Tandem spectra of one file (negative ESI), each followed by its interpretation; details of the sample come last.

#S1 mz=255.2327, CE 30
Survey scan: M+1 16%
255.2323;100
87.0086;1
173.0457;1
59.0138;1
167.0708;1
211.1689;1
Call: Tentative composition C16H31O2-. RT 58 s.

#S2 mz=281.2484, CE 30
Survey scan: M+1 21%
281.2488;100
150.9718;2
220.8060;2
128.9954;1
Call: Composition C18H33O2-; not identified further. A better scan would help confirm this. RT 58 s.

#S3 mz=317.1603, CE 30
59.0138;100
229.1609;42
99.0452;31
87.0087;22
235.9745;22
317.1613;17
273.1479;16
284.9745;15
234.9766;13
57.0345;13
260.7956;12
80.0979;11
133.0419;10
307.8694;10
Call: Composition C15H25O7-; not identified further. A better scan would help confirm this. Estimated probability 0.92. The spectrum may be mixed. RT 58 s.
Annotated peaks: 57.0345 C3H5O-; 59.0138 C2H3O2-; 87.0087 C3H3O3-; 99.0452 C5H7O2-; 317.1613 precursor

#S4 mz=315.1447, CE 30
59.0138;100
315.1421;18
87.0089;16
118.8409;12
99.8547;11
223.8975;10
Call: Composition C15H23O7-; not identified further. A better scan would help confirm this. Estimated probability 0.93. The spectrum may be mixed. RT 58 s.
Annotated peaks: 59.0138 C2H3O2-; 87.0089 C3H3O3-; 315.1421 precursor

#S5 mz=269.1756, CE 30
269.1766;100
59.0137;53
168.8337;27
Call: Composition C15H25O4-; not identified further. A better scan would help confirm this. Estimated probability 0.97. The spectrum may be mixed. RT 59 s.
Annotated peaks: 59.0137 C2H3O2-; 269.1766 precursor

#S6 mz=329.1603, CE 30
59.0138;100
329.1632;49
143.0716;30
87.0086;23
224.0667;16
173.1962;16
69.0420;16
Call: Tentative composition C16H25O7-. A better scan would help confirm this. Estimated probability 0.85. The spectrum may be mixed. RT 59 s.
Annotated peaks: 59.0138 C2H3O2-; 87.0086 C3H3O3-; 143.0716 C7H11O3-; 329.1632 precursor

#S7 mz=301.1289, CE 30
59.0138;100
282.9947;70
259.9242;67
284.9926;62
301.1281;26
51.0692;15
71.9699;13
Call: Tentative composition C14H21O7-. A better scan would help confirm this. The spectrum may be mixed. RT 59 s.

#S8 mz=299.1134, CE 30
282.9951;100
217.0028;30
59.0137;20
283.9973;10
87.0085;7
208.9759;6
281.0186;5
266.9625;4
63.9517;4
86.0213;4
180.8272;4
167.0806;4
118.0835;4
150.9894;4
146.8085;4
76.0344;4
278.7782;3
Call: Tentative composition C14H19O7-. Another ion of the same compound would help confirm this. The spectrum may be mixed. RT 59 s.

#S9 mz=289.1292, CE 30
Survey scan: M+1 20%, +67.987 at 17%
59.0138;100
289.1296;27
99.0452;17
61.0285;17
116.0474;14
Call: Composition C13H21O7-; not identified further. A better scan would help confirm this. Estimated probability 0.95. RT 59 s.
Annotated peaks: 59.0138 C2H3O2-; 99.0452 C5H7O2-; 289.1296 precursor

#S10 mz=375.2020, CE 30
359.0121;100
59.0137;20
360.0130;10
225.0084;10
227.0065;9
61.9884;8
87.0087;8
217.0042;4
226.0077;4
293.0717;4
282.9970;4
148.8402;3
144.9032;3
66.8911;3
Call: Tentative composition C18H31O8-. Another ion of the same compound would help confirm this. Much of the strong signal is not assigned to this ion. The spectrum may be mixed. RT 59 s.

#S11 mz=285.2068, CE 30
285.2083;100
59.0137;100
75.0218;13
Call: Composition C16H29O4-; not identified further. A better scan would help confirm this. Estimated probability 0.97. The spectrum may be mixed. RT 59 s.
Annotated peaks: 59.0137 C2H3O2-; 285.2083 precursor

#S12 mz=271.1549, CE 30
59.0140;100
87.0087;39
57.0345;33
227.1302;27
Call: Tentative composition C14H23O5-. Estimated probability 0.62. The spectrum may be mixed. RT 59 s.
Annotated peaks: 57.0345 C3H5O-; 59.0140 C2H3O2-; 87.0087 C3H3O3-

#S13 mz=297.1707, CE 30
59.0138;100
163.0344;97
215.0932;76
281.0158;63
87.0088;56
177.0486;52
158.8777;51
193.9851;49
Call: Composition C16H25O5-; not identified further. A better scan would help confirm this. The spectrum may be mixed. RT 59 s.

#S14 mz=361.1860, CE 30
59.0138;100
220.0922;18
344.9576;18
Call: Tentative composition C17H29O8-. Estimated probability 0.88. The spectrum may be mixed. RT 59 s.
Annotated peaks: 59.0138 C2H3O2-

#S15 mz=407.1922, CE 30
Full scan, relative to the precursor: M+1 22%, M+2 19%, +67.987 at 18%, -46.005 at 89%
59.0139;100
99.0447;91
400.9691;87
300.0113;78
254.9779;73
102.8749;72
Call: Tentative composition C18H31O10-. A better scan would help confirm this. Much of the strong signal is not assigned to this ion. RT 59 s.

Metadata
Sample origin: Caenorhabditis elegans
Instrument: Thermo Orbitrap ID-X Tribrid
This injection: material: whole worms (day 1 adults); medium: NGM plates with OP50, 51 mM NaCl; method: negative mode lipidomics, C18; genotype: osm-8(dr170) mutant; time: day 1 adult; sample source: C.Elegans tissue
Title: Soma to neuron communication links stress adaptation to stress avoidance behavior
